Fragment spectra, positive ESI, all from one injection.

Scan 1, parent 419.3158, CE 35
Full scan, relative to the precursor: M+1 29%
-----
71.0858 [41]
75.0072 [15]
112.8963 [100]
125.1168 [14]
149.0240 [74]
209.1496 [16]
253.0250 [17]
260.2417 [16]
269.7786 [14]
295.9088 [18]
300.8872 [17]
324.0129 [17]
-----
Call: Best ion formula, uncertain: C26H43O4+. Much of the strong signal is not assigned to this ion. Elutes at 22.3 min.

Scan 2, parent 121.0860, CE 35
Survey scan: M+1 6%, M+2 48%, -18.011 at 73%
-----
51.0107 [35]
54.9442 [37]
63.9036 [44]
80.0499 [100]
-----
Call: Best ion formula, uncertain: C5H13O3+. Much of the strong signal is not assigned to this ion. Elutes at 22.2 min.

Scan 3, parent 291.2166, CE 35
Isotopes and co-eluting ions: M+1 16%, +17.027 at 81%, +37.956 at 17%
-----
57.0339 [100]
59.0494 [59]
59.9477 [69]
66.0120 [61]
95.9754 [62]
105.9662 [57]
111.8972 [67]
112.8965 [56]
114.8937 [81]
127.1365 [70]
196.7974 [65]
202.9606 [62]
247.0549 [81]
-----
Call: The ion is C15H31O5+. A better scan would help confirm this. Much of the strong signal is not assigned to this ion. Elutes at 22.2 min.

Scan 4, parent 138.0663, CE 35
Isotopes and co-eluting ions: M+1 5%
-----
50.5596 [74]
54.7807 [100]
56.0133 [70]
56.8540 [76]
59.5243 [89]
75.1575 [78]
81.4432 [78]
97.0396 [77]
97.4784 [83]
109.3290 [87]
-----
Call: The ion is C6H8N3O+. A better scan would help confirm this. Much of the strong signal is not assigned to this ion. Elutes at 22.2 min.

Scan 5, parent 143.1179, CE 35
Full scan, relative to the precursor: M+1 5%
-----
71.0608 [44] C3H7N2+ (C4H8O lost)
84.0808 [26] C5H10N+ (C2H5NO lost)
94.0201 [22]
125.1078 [29] C7H13N2+ (H2O lost)
129.0695 [20]
137.1205 [22]
143.1187 [100] C7H15N2O+ (precursor)
-----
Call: Ion C7H15N2O+, likely [M+H]+ of C7H14N2O; structure open. Estimated probability 0.73. Elutes at 22.2 min.

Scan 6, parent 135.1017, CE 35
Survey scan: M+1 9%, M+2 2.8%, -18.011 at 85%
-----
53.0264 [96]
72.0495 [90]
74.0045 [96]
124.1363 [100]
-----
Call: Best ion formula, uncertain: C6H15O3+. Much of the strong signal is not assigned to this ion. Elutes at 22.2 min.

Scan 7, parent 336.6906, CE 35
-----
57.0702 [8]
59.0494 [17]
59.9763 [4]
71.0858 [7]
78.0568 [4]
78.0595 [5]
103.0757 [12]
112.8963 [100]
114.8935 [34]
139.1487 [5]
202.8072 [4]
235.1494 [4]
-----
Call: Likely inorganic or metal-containing ion. Estimated probability 0.80. Elutes at 22.2 min.

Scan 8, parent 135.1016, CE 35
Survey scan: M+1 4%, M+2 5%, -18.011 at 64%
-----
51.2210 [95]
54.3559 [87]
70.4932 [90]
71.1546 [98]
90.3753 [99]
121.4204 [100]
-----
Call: The ion is C6H15O3+. A better scan would help confirm this. Much of the strong signal is not assigned to this ion. Elutes at 22.3 min.

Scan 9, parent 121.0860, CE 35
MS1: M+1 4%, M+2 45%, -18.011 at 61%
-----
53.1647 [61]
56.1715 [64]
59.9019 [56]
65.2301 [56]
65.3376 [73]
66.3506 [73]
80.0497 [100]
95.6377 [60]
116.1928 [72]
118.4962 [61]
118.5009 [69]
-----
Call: Best ion formula, uncertain: C5H13O3+. A better scan would help confirm this. Much of the strong signal is not assigned to this ion. Elutes at 22.3 min.

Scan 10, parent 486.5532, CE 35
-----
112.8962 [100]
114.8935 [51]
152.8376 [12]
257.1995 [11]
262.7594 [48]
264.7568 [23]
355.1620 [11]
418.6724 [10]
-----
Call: Likely inorganic or metal-containing ion. Estimated probability 0.80. Elutes at 22.2 min.

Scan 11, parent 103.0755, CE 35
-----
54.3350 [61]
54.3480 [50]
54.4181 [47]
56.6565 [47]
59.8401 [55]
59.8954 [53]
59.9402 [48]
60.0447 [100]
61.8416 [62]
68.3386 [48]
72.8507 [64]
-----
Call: The ion is C5H11O2+. Possibly formed in the source. Much of the strong signal is not assigned to this ion. Elutes at 22.2 min.

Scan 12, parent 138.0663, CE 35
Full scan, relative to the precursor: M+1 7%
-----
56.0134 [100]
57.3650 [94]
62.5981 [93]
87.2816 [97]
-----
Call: The ion is C6H8N3O+. A better scan would help confirm this. Much of the strong signal is not assigned to this ion. Elutes at 22.3 min.

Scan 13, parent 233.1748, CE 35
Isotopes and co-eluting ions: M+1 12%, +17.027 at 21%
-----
51.3293 [7]
57.0339 [100] C3H5O+ (C9H20O3 lost)
59.0496 [39] C3H7O+ (C9H18O3 lost)
60.0956 [9]
71.3526 [6]
88.3844 [7]
96.3699 [7]
96.4653 [8]
109.1809 [7]
115.6092 [7]
146.6183 [8]
216.1691 [8]
-----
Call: The ion is C12H25O4+. Estimated probability 0.96. Elutes at 22.3 min.
Possible structures (probability): Tetrapropylene glycol, CC(O)COC(C)COC(C)COC(C)CO as [M+H-H2O]+: 5%; 3-[3-(3-prop-2-enoxypropoxy)propoxy]propan-1-ol, C=CCOCCCOCCCOCCCO as [M+H]+: 5%; CC=COC(C)COCC(C)OCC(C)O as [M+H]+ (in silico): 4%; none of these: 86%

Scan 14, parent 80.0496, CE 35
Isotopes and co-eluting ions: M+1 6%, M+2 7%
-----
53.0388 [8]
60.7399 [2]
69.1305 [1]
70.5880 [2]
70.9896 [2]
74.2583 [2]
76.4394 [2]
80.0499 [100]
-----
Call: The ion is C5H6N+. A better scan would help confirm this. Elutes at 22.3 min.

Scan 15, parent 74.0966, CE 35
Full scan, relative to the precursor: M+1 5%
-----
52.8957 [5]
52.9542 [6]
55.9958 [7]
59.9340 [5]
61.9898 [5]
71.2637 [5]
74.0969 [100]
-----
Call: Best ion formula, uncertain: C4H12N+. Elutes at 22.3 min.

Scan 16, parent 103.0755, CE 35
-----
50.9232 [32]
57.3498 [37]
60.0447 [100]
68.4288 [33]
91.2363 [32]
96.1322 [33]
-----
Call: Ion C5H11O2+, likely [M+H]+ of C5H10O2; structure open. Much of the strong signal is not assigned to this ion. Elutes at 22.3 min.

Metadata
Species: Vibrio cholerae
Acquired on: Thermo Fusion Orbitrap
Material: bacterial cells
Strain: N16961 background
Method: hilic pos
This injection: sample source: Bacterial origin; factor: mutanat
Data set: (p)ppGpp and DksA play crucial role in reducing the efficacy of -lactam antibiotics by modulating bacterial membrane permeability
